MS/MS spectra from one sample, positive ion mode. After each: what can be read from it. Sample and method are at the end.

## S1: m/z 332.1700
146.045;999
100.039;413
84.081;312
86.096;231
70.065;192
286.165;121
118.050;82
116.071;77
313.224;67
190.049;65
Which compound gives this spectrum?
Ion C15H26NO7+, likely [M+H]+ of C15H25NO7; structure open. Likely class: Carboxylic acids and derivatives. (p = 0.87). tR 2.3 min.
Fragment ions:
  286.165: C14H24NO5+
  146.045: C5H8NO4+
  118.050: C4H8NO3+
  116.071: C5H10NO2+
  100.039: C4H6NO2+
  86.096: C5H12N+
  84.081: C5H10N+
  70.065: C4H8N+

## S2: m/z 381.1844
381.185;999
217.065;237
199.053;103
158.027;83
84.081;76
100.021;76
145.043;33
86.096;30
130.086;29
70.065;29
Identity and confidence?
By mass alone: 130.086 C6H12NO2+, 86.096 C5H12N+, 84.081 C5H10N+, 70.065 C4H8N+. tR 2.3 min.

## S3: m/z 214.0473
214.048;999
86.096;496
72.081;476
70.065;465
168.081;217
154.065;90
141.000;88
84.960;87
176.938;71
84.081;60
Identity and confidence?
Best ion formula, uncertain: C10H9NNaO3+. Another ion of the same compound would help confirm this. tR 2.3 min.

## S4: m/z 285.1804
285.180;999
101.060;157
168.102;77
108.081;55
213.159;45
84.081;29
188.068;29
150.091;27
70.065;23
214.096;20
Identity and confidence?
Best ion formula, uncertain: C14H25N2O4+. (p = 0.58). tR 2.3 min.
Fragment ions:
  285.180: precursor
  213.159: C11H21N2O2+
  168.102: C9H14NO2+
  150.091: C9H12NO+
  108.081: C7H10N+
  101.060: C5H9O2+
  84.081: C5H10N+
  70.065: C4H8N+
Chance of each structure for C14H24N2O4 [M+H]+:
  O=C(O)CCCCN=CCCC=NCCCCC(=O)O (in silico), p=0.13
  not listed, p=0.87

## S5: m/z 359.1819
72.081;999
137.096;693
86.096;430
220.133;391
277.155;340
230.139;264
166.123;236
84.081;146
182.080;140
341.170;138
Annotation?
Neutral losses: C5H7NO3 to 230.139. Candidate ion formulas, none certain: C16H27N2O7+ (score 0.62, explains 95%). The first would be C16H26N2O7 as [M+H]+. Assuming C16H27N2O7+: peaks explained: 341.170 C16H25N2O6+, 277.155 C15H21N2O3+, 230.139 C11H20NO4+, 220.133 C13H18NO2+, 182.080 C9H12NO3+, 166.123 C10H16NO+, 137.096 C9H13O+, 86.096 C5H12N+, 84.081 C5H10N+, 72.081 C4H10N+. tR 2.3 min.

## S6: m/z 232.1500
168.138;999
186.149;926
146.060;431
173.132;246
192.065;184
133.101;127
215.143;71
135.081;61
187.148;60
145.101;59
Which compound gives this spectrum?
No annotation. tR 2.3 min.

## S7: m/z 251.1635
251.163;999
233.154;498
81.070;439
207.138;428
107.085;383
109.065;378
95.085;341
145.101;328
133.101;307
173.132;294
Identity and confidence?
Neutral losses: H2O to 233.154. By mass alone: 173.132 C13H17+, 145.101 C11H13+, 133.101 C10H13+, 109.065 C7H9O+, 107.085 C8H11+, 95.085 C7H11+, 81.070 C6H9+. tR 2.4 min.

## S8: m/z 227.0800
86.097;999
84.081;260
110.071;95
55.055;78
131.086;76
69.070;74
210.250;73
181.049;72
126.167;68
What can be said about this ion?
By mass alone: 131.086 C10H11+, 110.071 C5H8N3+, 86.097 C5H12N+, 84.081 C5H10N+, 69.070 C5H9+, 55.055 C4H7+. Candidate ion formulas, none certain: C8H12ClN6+ (score 0.23, explains 69%). tR 2.4 min.

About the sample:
Organism: Mus musculus
Mass spectrometer: Q Exactive
Latitude and longitude as deposited: 42.06 N, 87.67 W
Treatment: MV
Strain: C57BL/6N
Method: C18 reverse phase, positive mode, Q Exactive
Time: pre sleep deprivation
Material: stool
Extract: methanol-water (1:1)
Sleep: sleep deprivation
Dataset: ONR Primary - Stool
Keywords: sleep, GNPS, ONR, Stool, Metabolomics
